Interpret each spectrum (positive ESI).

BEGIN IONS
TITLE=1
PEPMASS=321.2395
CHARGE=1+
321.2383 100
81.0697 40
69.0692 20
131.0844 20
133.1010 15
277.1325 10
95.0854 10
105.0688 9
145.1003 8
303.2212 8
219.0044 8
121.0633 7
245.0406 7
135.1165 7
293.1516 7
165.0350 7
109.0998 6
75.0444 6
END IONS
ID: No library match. Candidate ion formulas, none certain: C20H33O3+ 0.16. Low-mass fragments fit 135.1165 C10H15+, 133.1010 C10H13+, 95.0854 C7H11+, 81.0697 C6H9+, 75.0444 C3H7O2+, 69.0692 C5H9+.

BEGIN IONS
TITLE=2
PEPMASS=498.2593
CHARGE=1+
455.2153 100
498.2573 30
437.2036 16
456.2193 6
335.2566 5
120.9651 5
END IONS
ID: Tentatively the lipid LPE 18:3 (C23H42NO7P, [M+Na]+). Estimated probability 0.63.
Peak assignments: 437.2036 C21H35NaO6P+ loss of C2H7NO; 455.2153 C21H37NaO7P+ loss of C2H5N; 498.2573 C23H42NNaO7P+ (precursor)

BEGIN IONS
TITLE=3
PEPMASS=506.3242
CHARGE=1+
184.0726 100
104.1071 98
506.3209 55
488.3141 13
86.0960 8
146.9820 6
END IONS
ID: C25H49NO7P+; most likely C25H48NO7P as [M+H]+. No structure assigned. Estimated probability 0.98.
Peak assignments: 86.0960 C5H12N+; 104.1071 C5H14NO+; 184.0726 C5H15NO4P+; 488.3141 C25H47NO6P+ loss of H2O; 506.3209 C25H49NO7P+ (precursor)

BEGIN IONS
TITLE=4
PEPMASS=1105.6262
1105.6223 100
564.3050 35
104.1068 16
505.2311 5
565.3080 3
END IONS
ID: Tentative composition C56H96N2NaO14P2+.

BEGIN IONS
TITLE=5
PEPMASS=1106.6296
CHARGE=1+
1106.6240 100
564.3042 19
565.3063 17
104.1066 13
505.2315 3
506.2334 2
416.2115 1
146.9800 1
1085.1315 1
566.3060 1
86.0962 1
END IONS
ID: Tentative composition C56H96N2NaO14P2+. The selected precursor is its M+1 isotope peak.

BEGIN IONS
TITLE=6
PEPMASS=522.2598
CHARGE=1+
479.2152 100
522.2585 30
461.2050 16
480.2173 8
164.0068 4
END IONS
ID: Tentatively the lipid LPE 20:5 (C25H42NO7P, [M+Na]+). Estimated probability 0.67.
Peak assignments: 164.0068 C2H8NNaO4P+; 461.2050 C23H35NaO6P+ loss of C2H7NO; 479.2152 C23H37NaO7P+ loss of C2H5N; 522.2585 C25H42NNaO7P+ (precursor)

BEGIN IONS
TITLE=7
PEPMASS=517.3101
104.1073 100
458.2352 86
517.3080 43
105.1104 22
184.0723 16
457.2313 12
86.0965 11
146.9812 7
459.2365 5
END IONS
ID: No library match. Formula: undetermined. Neutral losses: C3H9N to 458.2352. Low-mass fragments fit 104.1073 C5H14NO+, 86.0965 C5H12N+. Often a marker: 104.1073 (choline); isomers are possible.

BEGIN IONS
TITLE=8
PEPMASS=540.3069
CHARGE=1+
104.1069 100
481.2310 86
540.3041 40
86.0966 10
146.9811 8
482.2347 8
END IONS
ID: C26H48NNaO7P+; most likely C26H48NO7P as [M+Na]+. No structure assigned. Estimated probability 0.99.
Peak assignments: 86.0966 C5H12N+; 104.1069 C5H14NO+; 146.9811 C2H5NaO4P+; 481.2310 C23H39NaO7P+ loss of C3H9N; 540.3041 C26H48NNaO7P+ (precursor)

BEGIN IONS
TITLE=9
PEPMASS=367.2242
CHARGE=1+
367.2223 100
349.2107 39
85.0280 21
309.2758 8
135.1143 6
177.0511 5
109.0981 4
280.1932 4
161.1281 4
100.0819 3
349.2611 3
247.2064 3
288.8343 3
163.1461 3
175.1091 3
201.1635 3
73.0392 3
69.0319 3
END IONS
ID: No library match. Candidate ion formulas, none certain: C22H32NaO3+ 0.17. Low-mass fragments fit 73.0392 C2H5N2O+.

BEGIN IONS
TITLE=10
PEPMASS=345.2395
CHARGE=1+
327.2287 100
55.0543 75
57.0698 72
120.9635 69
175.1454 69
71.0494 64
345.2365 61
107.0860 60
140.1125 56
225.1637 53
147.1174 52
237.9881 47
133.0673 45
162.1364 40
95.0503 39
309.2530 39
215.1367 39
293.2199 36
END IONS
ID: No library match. Candidate ion formulas, none certain: C17H33N2O5+ 0.70; C20H34NaO3+ 0.20. Top candidate: [M+H]+ of C17H32N2O5. Under C17H33N2O5+: assigned ions: 327.2287 C17H31N2O4+, 215.1367 C10H19N2O3+, 175.1454 C8H19N2O2+, 147.1174 C11H15+, 107.0860 C8H11+, 95.0503 C6H7O+, 71.0494 C4H7O+, 57.0698 C4H9+, 55.0543 C4H7+. Neutral losses: H2O to 327.2287.

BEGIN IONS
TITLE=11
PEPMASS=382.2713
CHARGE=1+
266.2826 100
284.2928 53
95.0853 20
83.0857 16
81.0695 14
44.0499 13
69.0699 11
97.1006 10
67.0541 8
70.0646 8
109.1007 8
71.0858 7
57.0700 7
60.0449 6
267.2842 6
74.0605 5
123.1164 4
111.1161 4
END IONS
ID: Lipid SPBP 18:0;O2 (C18H40NO5P, [M+H]+); chains and positions are not fixed. Estimated probability 0.91.
Peak assignments: 44.0499 C2H6N+; 57.0700 C4H9+; 60.0449 C2H6NO+; 67.0541 C5H7+; 69.0699 C5H9+; 70.0646 C4H8N+; 71.0858 C5H11+; 74.0605 C3H8NO+; 81.0695 C6H9+; 83.0857 C6H11+; 95.0853 C7H11+; 97.1006 C7H13+; 109.1007 C8H13+; 111.1161 C8H15+; 123.1164 C9H15+; 284.2928 C18H38NO+ loss of H3PO4

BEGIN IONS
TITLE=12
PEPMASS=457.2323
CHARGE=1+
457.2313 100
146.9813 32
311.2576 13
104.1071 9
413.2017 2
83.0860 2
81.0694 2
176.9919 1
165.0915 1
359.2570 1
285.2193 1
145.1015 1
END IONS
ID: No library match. Formula: undetermined. Low-mass fragments fit 104.1071 C5H14NO+, 83.0860 C6H11+. Often a marker: 104.1071 (choline); isomers are possible.

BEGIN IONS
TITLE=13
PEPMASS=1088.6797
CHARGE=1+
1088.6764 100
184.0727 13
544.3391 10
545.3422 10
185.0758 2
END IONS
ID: Composition C56H101N2O14P2+; not identified further. The selected precursor is its M+1 isotope peak.

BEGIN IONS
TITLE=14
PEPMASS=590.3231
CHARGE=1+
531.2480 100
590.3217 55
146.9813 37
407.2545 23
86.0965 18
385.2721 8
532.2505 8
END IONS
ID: Tentatively the lipid LPC 22:6 (C30H50NO7P, [M+Na]+). Estimated probability 0.64.
Peak assignments: 86.0965 C5H12N+; 146.9813 C2H5NaO4P+; 531.2480 C27H41NaO7P+ loss of C3H9N; 590.3217 C30H50NNaO7P+ (precursor)

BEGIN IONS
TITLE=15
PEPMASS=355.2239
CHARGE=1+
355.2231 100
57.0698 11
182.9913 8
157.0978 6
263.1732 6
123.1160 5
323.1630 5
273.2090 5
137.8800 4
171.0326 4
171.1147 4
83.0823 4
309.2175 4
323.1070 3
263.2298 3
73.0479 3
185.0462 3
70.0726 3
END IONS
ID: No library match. Formula: undetermined. Neutral losses: CH2O2 to 309.2175. Low-mass fragments fit 57.0698 C4H9+.

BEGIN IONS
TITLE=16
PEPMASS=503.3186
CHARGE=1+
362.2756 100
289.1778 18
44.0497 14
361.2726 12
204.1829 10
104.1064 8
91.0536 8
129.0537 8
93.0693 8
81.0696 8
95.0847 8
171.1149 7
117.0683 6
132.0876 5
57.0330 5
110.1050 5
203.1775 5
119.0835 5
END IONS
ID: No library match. Formula: undetermined. Low-mass fragments fit 104.1064 C5H14NO+, 57.0330 C3H5O+, 44.0497 C2H6N+.

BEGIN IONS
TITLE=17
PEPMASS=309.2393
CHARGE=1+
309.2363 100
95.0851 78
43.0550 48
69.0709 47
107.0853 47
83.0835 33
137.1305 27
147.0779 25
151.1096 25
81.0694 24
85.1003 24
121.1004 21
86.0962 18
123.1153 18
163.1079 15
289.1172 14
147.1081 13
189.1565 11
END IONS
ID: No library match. Formula: undetermined. Low-mass fragments fit 107.0853 C8H11+, 86.0962 C5H12N+, 85.1003 C6H13+, 69.0709 C5H9+, 43.0550 C3H7+. Often a marker: 86.0962 (leucine or isoleucine immonium); isomers are possible.

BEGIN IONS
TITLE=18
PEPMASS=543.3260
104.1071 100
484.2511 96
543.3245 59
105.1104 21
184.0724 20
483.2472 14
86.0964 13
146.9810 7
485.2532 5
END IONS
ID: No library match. Formula: undetermined. Neutral losses: C3H9N to 484.2511. Low-mass fragments fit 104.1071 C5H14NO+, 86.0964 C5H12N+. Often a marker: 104.1071 (choline); isomers are possible.

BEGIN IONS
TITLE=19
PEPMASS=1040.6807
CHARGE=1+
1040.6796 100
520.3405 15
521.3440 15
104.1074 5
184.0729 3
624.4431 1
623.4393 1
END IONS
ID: Tentative composition C52H101N2O14P2+. The selected precursor is its M+1 isotope peak.

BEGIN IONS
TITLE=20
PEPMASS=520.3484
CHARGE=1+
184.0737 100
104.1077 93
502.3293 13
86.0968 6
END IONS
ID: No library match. Formula: undetermined. Low-mass fragments fit 104.1077 C5H14NO+, 86.0968 C5H12N+. Often a marker: 104.1077 (choline); isomers are possible.

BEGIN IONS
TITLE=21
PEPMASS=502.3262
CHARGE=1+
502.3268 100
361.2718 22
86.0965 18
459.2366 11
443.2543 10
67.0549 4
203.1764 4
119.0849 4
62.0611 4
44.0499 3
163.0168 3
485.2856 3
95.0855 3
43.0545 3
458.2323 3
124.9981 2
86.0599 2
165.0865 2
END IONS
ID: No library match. Formula: undetermined. Neutral losses: C3H9N to 443.2543. Low-mass fragments fit 95.0855 C7H11+, 86.0965 C5H12N+, 86.0599 C4H8NO+, 67.0549 C5H7+, 62.0611 C2H8NO+, 44.0499 C2H6N+, 43.0545 C3H7+. Often a marker: 86.0965 (leucine or isoleucine immonium); isomers are possible.

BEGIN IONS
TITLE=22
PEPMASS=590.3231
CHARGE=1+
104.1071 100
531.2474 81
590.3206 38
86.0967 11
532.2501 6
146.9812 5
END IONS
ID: Tentatively the lipid LPC 22:6 (C30H50NO7P, [M+Na]+). Estimated probability 0.68.
Peak assignments: 86.0967 C5H12N+; 104.1071 C5H14NO+; 146.9812 C2H5NaO4P+; 531.2474 C27H41NaO7P+ loss of C3H9N; 590.3206 C30H50NNaO7P+ (precursor)

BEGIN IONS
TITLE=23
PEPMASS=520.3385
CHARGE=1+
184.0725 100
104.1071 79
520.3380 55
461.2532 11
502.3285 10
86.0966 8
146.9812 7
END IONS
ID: Tentatively the lipid LPC 18:2 (C26H50NO7P, [M+H]+). Estimated probability 0.60.
Peak assignments: 86.0966 C5H12N+; 104.1071 C5H14NO+; 184.0725 C5H15NO4P+; 502.3285 C26H49NO6P+ loss of H2O; 520.3380 C26H51NO7P+ (precursor)

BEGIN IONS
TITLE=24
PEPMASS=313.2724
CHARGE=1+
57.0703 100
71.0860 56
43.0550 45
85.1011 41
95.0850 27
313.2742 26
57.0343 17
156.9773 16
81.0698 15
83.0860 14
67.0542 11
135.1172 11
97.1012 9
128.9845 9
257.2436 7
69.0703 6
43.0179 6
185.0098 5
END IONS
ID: Likely the lipid MG 16:0 (C19H38O4, [M+H-H2O]+). Estimated probability 0.80.
Peak assignments: 43.0179 C2H3O+; 43.0550 C3H7+; 57.0343 C3H5O+; 57.0703 C4H9+; 67.0542 C5H7+; 69.0703 C5H9+; 71.0860 C5H11+; 81.0698 C6H9+; 83.0860 C6H11+; 85.1011 C6H13+; 95.0850 C7H11+; 97.1012 C7H13+; 135.1172 C10H15+; 313.2742 C19H37O3+ (precursor)

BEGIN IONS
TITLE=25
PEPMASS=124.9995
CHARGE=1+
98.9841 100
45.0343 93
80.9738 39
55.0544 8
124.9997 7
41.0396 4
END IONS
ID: C2H6O4P+; most likely C2H5O4P as [M+H]+. No structure assigned. Estimated probability 0.74.
Chance of each structure: O=P1(O)OCCO1 as [M+H]+: 0.39; 2-Hydroxyethyl phosphate, O=P(O)(O)OCCO as [M+H-H2O]+: 0.08; not listed: 0.53
Peak assignments: 45.0343 C2H5O+ loss of HPO3; 80.9738 H2O3P+ loss of C2H4O; 98.9841 H4O4P+ loss of C2H2; 124.9997 C2H6O4P+ (precursor)

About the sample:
Source: Homo sapiens
Acquired on: 6545 Q-TOF LC/MS
Project: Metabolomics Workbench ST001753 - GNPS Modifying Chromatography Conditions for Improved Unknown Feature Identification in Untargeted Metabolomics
Tags: GNPS
